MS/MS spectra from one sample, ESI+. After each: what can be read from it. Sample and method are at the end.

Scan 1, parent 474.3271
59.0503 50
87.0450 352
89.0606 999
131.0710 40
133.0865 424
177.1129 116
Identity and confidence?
Fragments with one fitting formula: 89.0606 C4H9O2+, 87.0450 C4H7O2+. Often a marker: 89.0606 (polyethylene glycol unit); isomers are possible. Elutes at 1.4 min.

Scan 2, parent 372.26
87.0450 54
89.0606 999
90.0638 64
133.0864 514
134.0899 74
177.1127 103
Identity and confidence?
Fragments with one fitting formula: 89.0606 C4H9O2+, 87.0450 C4H7O2+. Often a marker: 89.0606 (polyethylene glycol unit); isomers are possible. Elutes at 1.6 min.

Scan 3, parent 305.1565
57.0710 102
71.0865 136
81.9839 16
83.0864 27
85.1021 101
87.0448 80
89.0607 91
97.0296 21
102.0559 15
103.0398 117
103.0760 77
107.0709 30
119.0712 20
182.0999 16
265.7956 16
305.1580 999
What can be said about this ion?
Fragments with one fitting formula: 119.0712 C5H11O3+, 107.0709 C4H11O3+, 103.0398 C4H7O3+, 102.0559 C4H8NO2+, 97.0296 C5H5O2+, 89.0607 C4H9O2+, 87.0448 C4H7O2+, 85.1021 C6H13+, 83.0864 C6H11+, 71.0865 C5H11+, 57.0710 C4H9+. Often a marker: 89.0607 (polyethylene glycol unit); isomers are possible. Elutes at 1.6 min.

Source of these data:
Source: Nocardioides_sp
Mass spectrometer: Q Exactive
Preparation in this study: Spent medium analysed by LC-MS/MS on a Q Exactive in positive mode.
Strain: URHA0020
Material: spent medium
Method: Q Exactive, positive mode, LC-MS/MS
Treatment: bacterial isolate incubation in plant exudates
Study: Avena isolates exudates uptake
Keywords: Avena, isolates, exudates, uptake
